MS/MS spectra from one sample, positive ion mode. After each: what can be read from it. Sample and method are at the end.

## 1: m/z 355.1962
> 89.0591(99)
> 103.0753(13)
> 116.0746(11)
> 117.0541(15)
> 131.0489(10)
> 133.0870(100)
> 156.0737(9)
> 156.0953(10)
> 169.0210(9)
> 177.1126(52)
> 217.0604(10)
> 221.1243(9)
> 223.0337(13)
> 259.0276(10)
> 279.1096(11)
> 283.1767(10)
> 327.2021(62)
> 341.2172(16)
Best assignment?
Best ion formula, uncertain: C15H31O9+. Observed at 2.7 min.
Peak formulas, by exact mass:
327.2021 C14H31O8+ loss of CO
131.0489 C9H7O+
117.0541 C5H9O3+
103.0753 C5H11O2+
89.0591 C4H9O2+

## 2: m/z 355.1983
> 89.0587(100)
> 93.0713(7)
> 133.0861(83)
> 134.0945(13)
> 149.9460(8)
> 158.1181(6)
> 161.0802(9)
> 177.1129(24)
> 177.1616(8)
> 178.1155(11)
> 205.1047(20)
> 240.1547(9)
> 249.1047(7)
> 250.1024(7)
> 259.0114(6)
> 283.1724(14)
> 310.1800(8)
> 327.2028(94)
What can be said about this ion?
Best ion formula, uncertain: C15H31O9+. This scan alone may not settle the call. Observed at 2.7 min.
Peak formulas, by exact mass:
161.0802 C7H13O4+
89.0587 C4H9O2+
Possible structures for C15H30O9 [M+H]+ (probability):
0.32 O=C(O)CCOCCOCCOCCOCCOCCOCCO
0.05 COC(=O)COCCOCCOCCOCCOCCOCCO
0.63 something else

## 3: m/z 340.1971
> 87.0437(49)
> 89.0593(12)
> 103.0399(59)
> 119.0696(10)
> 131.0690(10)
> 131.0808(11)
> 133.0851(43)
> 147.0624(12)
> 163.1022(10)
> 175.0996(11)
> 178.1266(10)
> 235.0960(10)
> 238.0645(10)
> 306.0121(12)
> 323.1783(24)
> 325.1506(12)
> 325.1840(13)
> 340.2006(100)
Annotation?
Fragments with one fitting formula: 131.0808 C5H11N2O2+, 119.0696 C5H11O3+, 89.0593 C4H9O2+, 87.0437 C4H7O2+. Often a marker: 89.0593 (polyethylene glycol unit); isomers are possible. Observed at 2.7 min.

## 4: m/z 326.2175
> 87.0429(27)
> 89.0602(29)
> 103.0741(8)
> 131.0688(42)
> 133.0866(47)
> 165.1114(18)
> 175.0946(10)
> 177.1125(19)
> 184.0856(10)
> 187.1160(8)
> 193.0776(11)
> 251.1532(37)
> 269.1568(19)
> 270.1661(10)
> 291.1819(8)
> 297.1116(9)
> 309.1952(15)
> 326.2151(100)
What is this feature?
The ion is C14H32NO7+. This scan alone may not settle the call. Observed at 2.7 min.

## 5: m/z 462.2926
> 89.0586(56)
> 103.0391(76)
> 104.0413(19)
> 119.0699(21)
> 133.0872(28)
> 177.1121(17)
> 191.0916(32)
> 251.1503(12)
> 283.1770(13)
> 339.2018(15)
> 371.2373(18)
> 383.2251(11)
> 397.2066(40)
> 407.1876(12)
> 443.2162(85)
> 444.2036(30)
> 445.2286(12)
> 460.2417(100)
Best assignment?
Best ion formula, uncertain: C19H44NO11+. This scan alone may not settle the call. Some main peaks are unassigned, so the spectrum may be mixed. Observed at 2.7 min.

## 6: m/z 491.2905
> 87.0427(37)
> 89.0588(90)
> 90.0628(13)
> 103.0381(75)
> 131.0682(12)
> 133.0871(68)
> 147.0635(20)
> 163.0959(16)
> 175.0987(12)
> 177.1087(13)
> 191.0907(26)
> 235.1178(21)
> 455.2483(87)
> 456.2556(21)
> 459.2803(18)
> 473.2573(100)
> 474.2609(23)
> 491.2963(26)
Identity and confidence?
Best ion formula, uncertain: C28H44O5P+. The call may need more than this one scan. Observed at 2.7 min.

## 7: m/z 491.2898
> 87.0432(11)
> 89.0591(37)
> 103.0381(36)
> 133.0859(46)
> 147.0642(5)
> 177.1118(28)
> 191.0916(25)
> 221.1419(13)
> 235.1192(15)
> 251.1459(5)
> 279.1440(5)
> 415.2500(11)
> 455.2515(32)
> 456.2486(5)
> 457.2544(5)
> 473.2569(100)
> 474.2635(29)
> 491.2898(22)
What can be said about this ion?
Best ion formula, uncertain: C28H44O5P+. The call may need more than this one scan. Observed at 2.7 min.

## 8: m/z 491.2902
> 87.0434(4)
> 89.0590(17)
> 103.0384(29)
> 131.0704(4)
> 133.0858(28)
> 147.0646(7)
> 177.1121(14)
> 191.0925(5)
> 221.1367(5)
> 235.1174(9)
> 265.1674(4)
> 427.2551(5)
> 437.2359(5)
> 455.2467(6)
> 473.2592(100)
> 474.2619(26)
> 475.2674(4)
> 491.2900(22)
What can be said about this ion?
Best ion formula, uncertain: C28H44O5P+. The call may need more than this one scan. Observed at 2.8 min.

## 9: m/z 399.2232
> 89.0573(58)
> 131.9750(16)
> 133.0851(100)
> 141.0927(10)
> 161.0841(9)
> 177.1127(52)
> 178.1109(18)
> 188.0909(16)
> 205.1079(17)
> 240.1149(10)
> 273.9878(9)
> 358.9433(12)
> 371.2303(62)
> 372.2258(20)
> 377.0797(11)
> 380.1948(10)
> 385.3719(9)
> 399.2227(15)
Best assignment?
Ion C17H35O10+, likely [M+H]+ of C17H34O10; structure open. Observed at 2.8 min.

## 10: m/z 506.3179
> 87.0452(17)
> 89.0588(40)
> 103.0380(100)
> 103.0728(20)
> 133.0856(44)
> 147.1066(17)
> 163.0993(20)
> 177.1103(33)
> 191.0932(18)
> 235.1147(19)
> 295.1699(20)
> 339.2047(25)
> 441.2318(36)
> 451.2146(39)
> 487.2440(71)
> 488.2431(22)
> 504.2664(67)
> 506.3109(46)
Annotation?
Best ion formula, uncertain: C21H48NO12+. This scan alone may not settle the call. Observed at 2.8 min.

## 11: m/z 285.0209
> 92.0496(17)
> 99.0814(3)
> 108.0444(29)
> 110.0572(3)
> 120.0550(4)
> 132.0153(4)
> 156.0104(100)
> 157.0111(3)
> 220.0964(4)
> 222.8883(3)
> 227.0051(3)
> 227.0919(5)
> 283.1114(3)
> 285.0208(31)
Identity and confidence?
[M+H]+ of C10H9ClN4O2S; probably Sulfachloropyridazine, Nc1ccc(S(=O)(=O)Nc2ccc(Cl)nn2)cc1 or a near isomer. This scan alone may not settle the call. Observed at 2.8 min.
Peak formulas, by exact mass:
285.0208 precursor
156.0104 C6H6NO2S+
108.0444 C6H6NO+
92.0496 C6H6N+
Possible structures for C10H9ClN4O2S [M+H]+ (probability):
0.30 Sulfaclozine, Nc1ccc(S(=O)(=O)Nc2cncc(Cl)n2)cc1
0.23 Sulfachloropyridazine, Nc1ccc(S(=O)(=O)Nc2ccc(Cl)nn2)cc1
0.03 sulfachlorpyrazine, Nc1ccc(S(=O)(=O)Nc2cnc(Cl)cn2)cc1
0.44 something else

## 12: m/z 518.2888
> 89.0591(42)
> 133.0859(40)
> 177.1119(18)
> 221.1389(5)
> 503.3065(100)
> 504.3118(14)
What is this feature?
Fragments with one fitting formula: 89.0591 C4H9O2+. Often a marker: 89.0591 (polyethylene glycol unit); isomers are possible. Observed at 2.9 min.

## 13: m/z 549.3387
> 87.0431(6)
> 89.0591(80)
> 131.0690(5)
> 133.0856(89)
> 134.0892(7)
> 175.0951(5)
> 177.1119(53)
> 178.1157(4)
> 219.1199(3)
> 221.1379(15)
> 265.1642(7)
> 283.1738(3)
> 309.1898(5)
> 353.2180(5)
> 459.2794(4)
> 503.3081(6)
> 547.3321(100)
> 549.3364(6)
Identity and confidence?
Best ion formula, uncertain: C24H51O13+. What was isolated is the M+2 isotope of that ion. Observed at 2.9 min.

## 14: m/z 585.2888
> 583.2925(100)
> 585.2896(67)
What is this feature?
Best ion formula, uncertain: C24H50KO13+. This scan alone may not settle the call. Some main peaks are unassigned, so the spectrum may be mixed. Observed at 2.9 min.

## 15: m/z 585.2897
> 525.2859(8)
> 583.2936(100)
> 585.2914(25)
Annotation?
Best ion formula, uncertain: C24H50KO13+. This scan alone may not settle the call. Some main peaks are unassigned, so the spectrum may be mixed. Observed at 2.9 min.

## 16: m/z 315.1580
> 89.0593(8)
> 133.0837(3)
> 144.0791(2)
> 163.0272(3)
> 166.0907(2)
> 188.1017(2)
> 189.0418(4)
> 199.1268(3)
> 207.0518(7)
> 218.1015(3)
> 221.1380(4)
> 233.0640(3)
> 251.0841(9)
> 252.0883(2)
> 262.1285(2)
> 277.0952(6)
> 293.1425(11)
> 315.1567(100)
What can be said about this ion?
Best ion formula, uncertain: C19H23O4+. This scan alone may not settle the call. Observed at 3.0 min.

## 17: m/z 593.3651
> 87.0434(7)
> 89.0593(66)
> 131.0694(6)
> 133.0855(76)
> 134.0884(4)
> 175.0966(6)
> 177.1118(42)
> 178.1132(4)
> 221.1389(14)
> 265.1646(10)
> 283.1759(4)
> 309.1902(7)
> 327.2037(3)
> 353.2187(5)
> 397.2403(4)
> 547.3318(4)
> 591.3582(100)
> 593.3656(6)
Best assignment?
Fragments with one fitting formula: 89.0593 C4H9O2+, 87.0434 C4H7O2+. Often a marker: 89.0593 (polyethylene glycol unit); isomers are possible. Observed at 3.0 min.

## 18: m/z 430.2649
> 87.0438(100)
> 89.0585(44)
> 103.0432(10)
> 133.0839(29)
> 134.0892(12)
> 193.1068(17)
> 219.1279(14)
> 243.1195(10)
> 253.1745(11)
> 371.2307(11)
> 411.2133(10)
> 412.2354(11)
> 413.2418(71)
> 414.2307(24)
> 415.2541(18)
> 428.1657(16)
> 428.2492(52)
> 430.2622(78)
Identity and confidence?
The ion is C18H40NO10+. This scan alone may not settle the call. Observed at 3.0 min.

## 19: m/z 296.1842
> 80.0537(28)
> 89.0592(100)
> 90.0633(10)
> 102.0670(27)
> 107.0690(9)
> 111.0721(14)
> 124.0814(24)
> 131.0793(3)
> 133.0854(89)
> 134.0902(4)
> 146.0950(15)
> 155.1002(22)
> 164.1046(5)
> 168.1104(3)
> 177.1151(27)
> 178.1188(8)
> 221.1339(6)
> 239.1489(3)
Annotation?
Best ion formula, uncertain: C16H26NO4+. This scan alone may not settle the call. Observed at 3.0 min.
Peak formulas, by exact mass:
107.0690 C4H11O3+

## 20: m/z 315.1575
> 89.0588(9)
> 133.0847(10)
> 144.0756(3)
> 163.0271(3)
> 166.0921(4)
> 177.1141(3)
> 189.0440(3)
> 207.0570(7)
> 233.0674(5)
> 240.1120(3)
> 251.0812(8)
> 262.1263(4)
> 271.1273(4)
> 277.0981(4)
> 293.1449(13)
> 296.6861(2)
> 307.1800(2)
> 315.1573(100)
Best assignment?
Best ion formula, uncertain: C19H23O4+. This scan alone may not settle the call. Observed at 3.0 min.

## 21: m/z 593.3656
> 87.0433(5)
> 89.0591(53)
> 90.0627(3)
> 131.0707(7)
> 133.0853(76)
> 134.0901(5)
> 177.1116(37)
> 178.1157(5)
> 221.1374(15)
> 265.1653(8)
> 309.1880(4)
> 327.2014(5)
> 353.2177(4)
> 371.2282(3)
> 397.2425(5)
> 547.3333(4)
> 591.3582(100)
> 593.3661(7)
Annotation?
Fragments with one fitting formula: 131.0707 C6H11O3+, 89.0591 C4H9O2+. Often a marker: 89.0591 (polyethylene glycol unit); isomers are possible. Observed at 3.0 min.

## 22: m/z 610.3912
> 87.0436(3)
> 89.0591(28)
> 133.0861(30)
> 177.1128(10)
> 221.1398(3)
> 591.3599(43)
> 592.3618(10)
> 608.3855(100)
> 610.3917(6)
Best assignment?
Fragments with one fitting formula: 89.0591 C4H9O2+. Often a marker: 89.0591 (polyethylene glycol unit); isomers are possible. Observed at 3.0 min.

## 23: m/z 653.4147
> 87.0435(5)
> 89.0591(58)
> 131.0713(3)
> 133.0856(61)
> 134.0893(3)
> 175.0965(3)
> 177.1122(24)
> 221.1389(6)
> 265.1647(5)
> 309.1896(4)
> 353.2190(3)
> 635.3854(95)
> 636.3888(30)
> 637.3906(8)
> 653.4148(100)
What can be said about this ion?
Fragments with one fitting formula: 89.0591 C4H9O2+, 87.0435 C4H7O2+. Often a marker: 89.0591 (polyethylene glycol unit); isomers are possible. Observed at 3.0 min.

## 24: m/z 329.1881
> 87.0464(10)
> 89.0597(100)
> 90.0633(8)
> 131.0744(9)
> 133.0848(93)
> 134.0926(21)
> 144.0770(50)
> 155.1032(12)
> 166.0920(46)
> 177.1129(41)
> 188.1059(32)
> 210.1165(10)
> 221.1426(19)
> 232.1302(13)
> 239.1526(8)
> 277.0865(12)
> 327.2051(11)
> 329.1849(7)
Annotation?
Best ion formula, uncertain: C19H25N2O3+. This scan alone may not settle the call. Observed at 3.0 min.
Peak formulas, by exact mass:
329.1849 precursor
239.1526 C16H19N2+ loss of C3H6O3
188.1059 C12H14NO+

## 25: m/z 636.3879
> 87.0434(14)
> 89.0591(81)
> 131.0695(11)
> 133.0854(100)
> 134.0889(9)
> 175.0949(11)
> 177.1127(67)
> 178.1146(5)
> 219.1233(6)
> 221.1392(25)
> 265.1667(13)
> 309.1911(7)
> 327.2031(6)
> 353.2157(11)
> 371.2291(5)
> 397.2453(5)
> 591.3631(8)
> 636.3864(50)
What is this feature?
Fragments with one fitting formula: 89.0591 C4H9O2+, 87.0434 C4H7O2+. Often a marker: 89.0591 (polyethylene glycol unit); isomers are possible. Observed at 3.0 min.

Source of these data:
Organism: Homo sapiens
Acquired on: maXis
Study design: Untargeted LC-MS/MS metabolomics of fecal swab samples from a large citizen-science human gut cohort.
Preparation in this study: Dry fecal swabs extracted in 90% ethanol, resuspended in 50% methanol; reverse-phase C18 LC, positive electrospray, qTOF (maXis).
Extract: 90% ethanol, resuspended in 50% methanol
Material: feces
Study: AmericanGut3K dataset
